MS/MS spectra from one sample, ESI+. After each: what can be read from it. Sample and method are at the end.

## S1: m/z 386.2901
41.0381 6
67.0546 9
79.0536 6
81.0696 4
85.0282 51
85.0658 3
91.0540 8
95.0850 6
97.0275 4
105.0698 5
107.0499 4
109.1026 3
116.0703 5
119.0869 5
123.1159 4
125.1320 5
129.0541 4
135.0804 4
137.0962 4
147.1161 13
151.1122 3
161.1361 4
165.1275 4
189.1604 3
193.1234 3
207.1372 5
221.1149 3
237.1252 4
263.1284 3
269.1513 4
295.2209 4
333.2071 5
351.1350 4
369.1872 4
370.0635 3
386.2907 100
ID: Best ion formula, uncertain: C21H40NO5+. Class: Fatty Acyls. Estimated probability 0.84.
Assigned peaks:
- 41.0381 C3H5+
- 67.0546 C5H7+
- 79.0536 C6H7+
- 81.0696 C6H9+
- 85.0282 C4H5O2+
- 85.0658 C5H9O+
- 91.0540 C7H7+
- 95.0850 C7H11+
- 97.0275 C5H5O2+
- 105.0698 C8H9+
- 107.0499 C7H7O+
- 116.0703 C5H10NO2+
- 123.1159 C9H15+
- 125.1320 C9H17+
- 129.0541 C6H9O3+
- 135.0804 C9H11O+
- 137.0962 C9H13O+
- 147.1161 C11H15+
- 151.1122 C10H15O+
- 165.1275 C11H17O+
- 207.1372 C13H19O2+ loss of C8H21NO3
- 386.2907 C21H40NO5+ precursor

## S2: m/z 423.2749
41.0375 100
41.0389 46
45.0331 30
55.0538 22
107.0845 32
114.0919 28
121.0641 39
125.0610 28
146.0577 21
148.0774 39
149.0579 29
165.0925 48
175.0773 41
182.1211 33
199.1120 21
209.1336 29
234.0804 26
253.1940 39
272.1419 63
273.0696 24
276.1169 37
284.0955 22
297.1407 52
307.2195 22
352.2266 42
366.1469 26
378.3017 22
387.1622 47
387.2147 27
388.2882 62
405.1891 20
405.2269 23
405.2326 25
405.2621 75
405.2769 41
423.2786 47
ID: By mass alone: 55.0538 C4H7+, 45.0331 C2H5O+, 41.0389 C3H5+.

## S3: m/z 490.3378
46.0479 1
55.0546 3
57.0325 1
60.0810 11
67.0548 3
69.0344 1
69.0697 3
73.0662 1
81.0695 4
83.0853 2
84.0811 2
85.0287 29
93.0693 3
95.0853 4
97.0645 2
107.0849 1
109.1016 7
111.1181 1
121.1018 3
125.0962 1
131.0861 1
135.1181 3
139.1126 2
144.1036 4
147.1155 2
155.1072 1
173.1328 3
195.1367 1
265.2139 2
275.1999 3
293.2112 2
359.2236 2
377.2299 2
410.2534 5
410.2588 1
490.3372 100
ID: Tentatively the lipid CAR 18:1;O4 (C25H47NO8, [M+H]+). Estimated probability 0.85.
Assigned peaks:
- 55.0546 C4H7+
- 60.0810 C3H10N+
- 67.0548 C5H7+
- 69.0344 C4H5O+
- 69.0697 C5H9+
- 81.0695 C6H9+
- 83.0853 C6H11+
- 84.0811 C5H10N+
- 85.0287 C4H5O2+
- 93.0693 C7H9+
- 95.0853 C7H11+
- 97.0645 C6H9O+
- 107.0849 C8H11+
- 109.1016 C8H13+
- 121.1018 C9H13+
- 139.1126 C9H15O+
- 155.1072 C9H15O2+
- 173.1328 C13H17+
- 410.2534 C22H36NO6+ loss of C3H12O2
- 490.3372 C25H48NO8+ precursor

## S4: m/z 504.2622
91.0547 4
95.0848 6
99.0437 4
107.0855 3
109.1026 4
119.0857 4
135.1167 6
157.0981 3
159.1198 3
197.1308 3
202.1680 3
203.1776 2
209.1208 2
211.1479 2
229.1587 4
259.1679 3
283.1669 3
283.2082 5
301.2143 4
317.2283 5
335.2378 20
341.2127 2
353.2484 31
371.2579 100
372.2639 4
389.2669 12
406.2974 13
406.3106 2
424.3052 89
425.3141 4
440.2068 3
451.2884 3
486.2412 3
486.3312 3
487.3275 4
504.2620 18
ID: Best ion formula, uncertain: C24H42NO8S+.

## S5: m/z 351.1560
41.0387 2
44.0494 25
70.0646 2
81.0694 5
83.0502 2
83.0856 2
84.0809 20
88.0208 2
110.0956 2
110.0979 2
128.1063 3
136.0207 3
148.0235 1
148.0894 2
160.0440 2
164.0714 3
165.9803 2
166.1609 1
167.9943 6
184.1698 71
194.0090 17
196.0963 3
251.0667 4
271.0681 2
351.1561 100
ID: Ion C18H27N2OS2+, likely [M+H]+ of C18H26N2OS2; structure open. Estimated probability 0.87.
Assigned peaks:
- 44.0494 C2H6N+
- 81.0694 C6H9+
- 84.0809 C5H10N+
- 128.1063 C7H14NO+
- 136.0207 C7H6NS+
- 167.9943 C7H6NS2+ loss of C11H21NO
- 184.1698 C11H22NO+ loss of C7H5NS2
- 194.0090 C9H8NS2+ loss of C9H19NO
- 251.0667 C12H15N2S2+ loss of C6H12O
- 351.1561 C18H27N2OS2+ precursor
Candidates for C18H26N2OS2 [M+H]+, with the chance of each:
- CC1(C)CC(O)CC(C)(C)N1CCSc1nc2ccccc2s1 (in silico) (0.21)
- none of these (0.79)

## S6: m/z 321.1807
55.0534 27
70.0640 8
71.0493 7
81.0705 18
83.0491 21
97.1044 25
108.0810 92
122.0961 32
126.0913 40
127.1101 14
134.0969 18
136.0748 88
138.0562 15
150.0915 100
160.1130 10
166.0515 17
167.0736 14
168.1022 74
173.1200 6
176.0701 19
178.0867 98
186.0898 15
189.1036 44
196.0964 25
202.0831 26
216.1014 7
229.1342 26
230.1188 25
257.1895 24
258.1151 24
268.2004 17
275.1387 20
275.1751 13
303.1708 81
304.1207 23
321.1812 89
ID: Ion C17H25N2O4+, likely [M+H]+ of C17H24N2O4; structure open. Estimated probability 0.80.
Assigned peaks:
- 55.0534 C4H7+
- 71.0493 C4H7O+
- 81.0705 C6H9+
- 83.0491 C5H7O+
- 108.0810 C7H10N+
- 122.0961 C8H12N+ loss of C9H13NO4
- 126.0913 C7H12NO+ loss of C10H13NO3
- 134.0969 C9H12N+ loss of C8H13NO4
- 136.0748 C8H10NO+ loss of C9H15NO3
- 150.0915 C9H12NO+ loss of C8H13NO3
- 160.1130 C11H14N+ loss of C6H11NO4
- 167.0736 C12H9N+•
- 168.1022 C9H14NO2+ loss of C8H11NO2
- 176.0701 C10H10NO2+ loss of C7H15NO2
- 178.0867 C10H12NO2+ loss of C7H13NO2
- 196.0964 C10H14NO3+ loss of C7H11NO
- 216.1014 C13H14NO2+ loss of C4H11NO2
- 229.1342 C14H17N2O+ loss of C3H8O3
- 275.1387 C15H19N2O3+ loss of C2H6O
- 275.1751 C16H23N2O2+ loss of CH2O2
- 303.1708 C17H23N2O3+ loss of H2O
- 321.1812 C17H25N2O4+ precursor

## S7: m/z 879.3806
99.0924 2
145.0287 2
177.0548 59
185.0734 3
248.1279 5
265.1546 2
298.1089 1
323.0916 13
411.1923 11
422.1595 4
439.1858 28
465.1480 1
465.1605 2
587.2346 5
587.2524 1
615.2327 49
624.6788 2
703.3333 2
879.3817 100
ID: Ion C48H55N4O12+, likely [M+H]+ of C48H54N4O12; structure open. Estimated probability 0.71.
Assigned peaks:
- 177.0548 C10H9O3+
- 248.1279 C14H18NO3+
- 323.0916 C19H15O5+
- 411.1923 C23H27N2O5+
- 422.1595 C24H24NO6+
- 439.1858 C24H27N2O6+
- 587.2346 C28H35N4O10+
- 615.2327 C34H35N2O9+
- 879.3817 C48H55N4O12+ precursor

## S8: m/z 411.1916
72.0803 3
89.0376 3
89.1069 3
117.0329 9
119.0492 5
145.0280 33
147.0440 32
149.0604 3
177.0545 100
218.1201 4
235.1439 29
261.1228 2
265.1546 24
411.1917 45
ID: Likely COc1cc(C=CC(=O)NCCCCNC(=O)C=Cc2ccc(O)cc2)ccc1O (C23H26N2O5, [M+H]+). Estimated probability 0.73.
Assigned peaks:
- 117.0329 C8H5O+
- 119.0492 C8H7O+
- 145.0280 C9H5O2+
- 147.0440 C9H7O2+ coumaroyl acylium
- 177.0545 C10H9O3+ feruloyl acylium
- 235.1439 C13H19N2O2+ loss of C10H8O3
- 265.1546 C14H21N2O3+ loss of C9H6O2
- 411.1917 C23H27N2O5+ precursor
Candidates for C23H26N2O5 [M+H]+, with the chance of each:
- COc1cc(C=CC(=O)NCCCCNC(=O)C=Cc2ccc(O)cc2)ccc1O (0.73)
- Coumaroyl feruloylputrescine, COc1cc(C=CC(=O)N(CCCCN)C(=O)C=Cc2ccc(O)cc2)ccc1O (0.04)
- none of these (0.23)

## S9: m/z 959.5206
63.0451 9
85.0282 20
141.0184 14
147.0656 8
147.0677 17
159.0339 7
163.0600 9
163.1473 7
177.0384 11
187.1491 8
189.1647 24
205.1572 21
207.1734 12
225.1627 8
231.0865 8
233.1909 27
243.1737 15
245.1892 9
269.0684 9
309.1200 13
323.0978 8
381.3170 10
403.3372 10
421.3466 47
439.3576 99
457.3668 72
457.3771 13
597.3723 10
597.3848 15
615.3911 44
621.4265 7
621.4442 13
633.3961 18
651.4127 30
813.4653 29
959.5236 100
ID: [M+H]+ of C48H78O19; a weak lead is CC1OC(OC2C(OC3C(OC4CCC5(C)C(CCC6(C)C5CC=C5C7CC(C)(CO)CC(O)C7(C)CCC56C)C4(C)CO)OC(C(=O)O)C(O)C3O)OC(CO)C(O)C2O)C(O)C(O)C1O or something close to it. Estimated probability 0.51.
Assigned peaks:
- 85.0282 C4H5O2+
- 141.0184 C6H5O4+
- 147.0656 C6H11O4+
- 163.0600 C6H11O5+
- 163.1473 C12H19+
- 177.0384 C6H9O6+
- 187.1491 C14H19+
- 189.1647 C14H21+
- 207.1734 C14H23O+
- 231.0865 C10H15O6+
- 233.1909 C16H25O+
- 243.1737 C17H23O+
- 245.1892 C17H25O+
- 323.0978 C12H19O10+
- 421.3466 C30H45O+
- 439.3576 C30H47O2+
- 457.3668 C30H49O3+
- 597.3848 C29H57O12+
- 813.4653 C42H69O15+ loss of C6H10O4
- 959.5236 C48H79O19+ precursor
Candidates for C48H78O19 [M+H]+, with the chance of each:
- CC1OC(OC2C(OC3C(OC4CCC5(C)C(CCC6(C)C5CC=C5C7CC(C)(CO)CC(O)C7(C)CCC56C)C4(C)CO)OC(C(=O)O)C(O)C3O)OC(CO)C(O)C2O)C(O)C(O)C1O (0.30)
- soyasaponin A3, CC1OC(OC2C(OC3C(OC4CCC5(C)C(CCC6(C)C5CC=C5C7CC(C)(C)C(O)C(O)C7(C)CCC56C)C4(C)CO)OC(C(=O)O)C(O)C3O)OC(CO)C(O)C2O)C(O)C(O)C1O (0.14)
- CC1OC(OC2C(OC3C(OC4CCC5(C)C(CCC6(C)C5CC=C5C7CC(C)(CO)C(C)C(O)C7(C)CCC56C)C4CO)OC(C(=O)O)C(O)C3O)OC(CO)C(O)C2O)C(O)C(O)C1O (0.04)
- CC1OC(OC2C(OC3C(C(=O)O)OC(OC4CCC5(C)C(CCC6(C)C5CC=C5C7CC(C)(CO)CC(O)C7(C)CCC56C)C4(C)CO)C(O)C3O)OC(CO)C(O)C2O)C(O)C(O)C1O (0.03)
- none of these (0.49)

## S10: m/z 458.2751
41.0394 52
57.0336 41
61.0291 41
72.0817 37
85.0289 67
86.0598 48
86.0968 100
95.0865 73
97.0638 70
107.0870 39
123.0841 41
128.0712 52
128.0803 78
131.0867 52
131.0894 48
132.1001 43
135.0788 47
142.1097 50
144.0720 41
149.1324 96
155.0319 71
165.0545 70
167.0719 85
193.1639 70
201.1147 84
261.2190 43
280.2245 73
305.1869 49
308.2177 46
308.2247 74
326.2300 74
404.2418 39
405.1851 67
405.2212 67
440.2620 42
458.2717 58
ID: Best ion formula, uncertain: C23H40NO8+.

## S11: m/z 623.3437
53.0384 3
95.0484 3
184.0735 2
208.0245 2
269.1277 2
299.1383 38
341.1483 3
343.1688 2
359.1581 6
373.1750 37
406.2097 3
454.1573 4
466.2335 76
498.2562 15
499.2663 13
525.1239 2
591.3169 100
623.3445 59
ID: Ion C34H47N4O7+, likely [M+H]+ of C34H46N4O7; structure open. Estimated probability 0.72.
Assigned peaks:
- 299.1383 C17H19N2O3+
- 373.1750 C20H25N2O5+
- 466.2335 C26H32N3O5+ loss of C8H15NO2
- 499.2663 C27H37N3O6+•
- 591.3169 C33H43N4O6+ loss of CH4O
- 623.3445 C34H47N4O7+ precursor

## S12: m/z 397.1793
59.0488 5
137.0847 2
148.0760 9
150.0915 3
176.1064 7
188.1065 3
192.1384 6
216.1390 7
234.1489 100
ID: Best ion formula, uncertain: C19H29N2O5S+. Estimated probability 0.56.
Assigned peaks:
- 59.0488 C3H7O+
- 148.0760 C9H10NO+
- 176.1064 C11H14NO+
- 192.1384 C12H18NO+
- 216.1390 C14H18NO+ loss of C5H11NO4S
- 234.1489 C14H20NO2+ loss of C5H9NO3S

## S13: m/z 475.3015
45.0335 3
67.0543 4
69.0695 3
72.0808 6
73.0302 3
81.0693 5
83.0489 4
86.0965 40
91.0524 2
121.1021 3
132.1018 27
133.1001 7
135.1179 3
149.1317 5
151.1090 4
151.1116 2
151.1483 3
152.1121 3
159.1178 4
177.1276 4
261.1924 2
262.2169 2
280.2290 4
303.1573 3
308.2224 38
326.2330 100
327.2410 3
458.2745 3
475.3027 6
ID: Ion C23H43N2O8+, likely [M+NH4]+ of C23H39NO8; structure open. Estimated probability 0.89.
Assigned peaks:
- 67.0543 C5H7+
- 72.0808 C4H10N+
- 81.0693 C6H9+
- 83.0489 C5H7O+
- 86.0965 C5H12N+
- 132.1018 C6H14NO2+
- 149.1317 C11H17+
- 308.2224 C18H30NO3+ loss of C5H13NO5
- 326.2330 C18H32NO4+ loss of C5H11NO4
- 475.3027 C23H43N2O8+ precursor
Candidates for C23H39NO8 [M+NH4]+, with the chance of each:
- CCC=CCC1C(CC(=O)NC(C(=O)O)C(C)CC)CCC1OC1OCC(O)C(O)C1O (in silico) (0.10)
- none of these (0.90)

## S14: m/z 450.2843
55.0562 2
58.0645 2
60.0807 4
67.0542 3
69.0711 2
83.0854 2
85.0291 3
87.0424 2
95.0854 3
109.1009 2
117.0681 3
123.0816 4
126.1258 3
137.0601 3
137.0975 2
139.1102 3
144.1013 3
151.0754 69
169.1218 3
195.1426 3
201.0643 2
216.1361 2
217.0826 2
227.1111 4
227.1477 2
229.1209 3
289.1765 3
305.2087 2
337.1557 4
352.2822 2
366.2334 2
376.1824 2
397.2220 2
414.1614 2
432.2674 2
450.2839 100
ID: By mass alone: 151.0754 C9H11O2+, 60.0807 C3H10N+.

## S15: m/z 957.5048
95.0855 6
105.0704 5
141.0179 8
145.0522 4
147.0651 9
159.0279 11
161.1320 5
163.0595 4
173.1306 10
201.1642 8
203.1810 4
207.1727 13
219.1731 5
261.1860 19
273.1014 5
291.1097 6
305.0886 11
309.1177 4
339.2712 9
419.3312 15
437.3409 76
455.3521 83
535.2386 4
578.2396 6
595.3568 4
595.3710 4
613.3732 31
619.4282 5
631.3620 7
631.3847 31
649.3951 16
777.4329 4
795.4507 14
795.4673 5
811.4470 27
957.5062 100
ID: Ion C48H77O19+, likely [M+H]+ of C48H76O19; structure open. Estimated probability 0.76.
Assigned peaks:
- 95.0855 C7H11+
- 105.0704 C8H9+
- 141.0179 C6H5O4+
- 147.0651 C6H11O4+
- 159.0279 C6H7O5+
- 161.1320 C12H17+
- 163.0595 C6H11O5+
- 201.1642 C15H21+
- 309.1177 C12H21O9+
- 419.3312 C30H43O+
- 437.3409 C30H45O2+
- 455.3521 C30H47O3+
- 535.2386 C24H39O13+
- 613.3732 C36H53O8+
- 631.3847 C36H55O9+
- 649.3951 C36H57O10+
- 795.4507 C42H67O14+ loss of C6H10O5
- 795.4673 C46H67O11+ loss of C2H10O8
- 811.4470 C42H67O15+ loss of C6H10O4
- 957.5062 C48H77O19+ precursor

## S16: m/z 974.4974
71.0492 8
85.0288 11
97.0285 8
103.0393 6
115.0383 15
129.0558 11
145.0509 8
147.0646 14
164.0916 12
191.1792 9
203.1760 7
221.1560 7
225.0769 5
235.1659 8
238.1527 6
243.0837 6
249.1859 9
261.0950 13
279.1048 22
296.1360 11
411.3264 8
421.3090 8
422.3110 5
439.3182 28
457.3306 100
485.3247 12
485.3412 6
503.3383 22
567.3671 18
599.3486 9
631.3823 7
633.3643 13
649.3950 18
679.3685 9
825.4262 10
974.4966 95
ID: Best ion formula, uncertain: C47H76NO20+. Estimated probability 0.80.
Assigned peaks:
- 71.0492 C4H7O+
- 85.0288 C4H5O2+
- 97.0285 C5H5O2+
- 103.0393 C4H7O3+
- 115.0383 C5H7O3+
- 147.0646 C6H11O4+
- 164.0916 C6H14NO4+
- 191.1792 C14H23+
- 249.1859 C16H25O2+
- 279.1048 C21H13N+•
- 411.3264 C28H43O2+
- 421.3090 C29H41O2+
- 422.3110 C21H44NO7+
- 457.3306 C29H45O4+
- 485.3247 C30H45O5+
- 485.3412 C34H45O2+
- 503.3383 C33H45NO3+•
- 567.3671 C35H51O6+
- 631.3823 C36H55O9+
- 633.3643 C35H53O10+
- 649.3950 C36H57O10+
- 679.3685 C36H55O12+
- 825.4262 C42H65O16+ loss of C5H11NO4
- 974.4966 C47H76NO20+ precursor
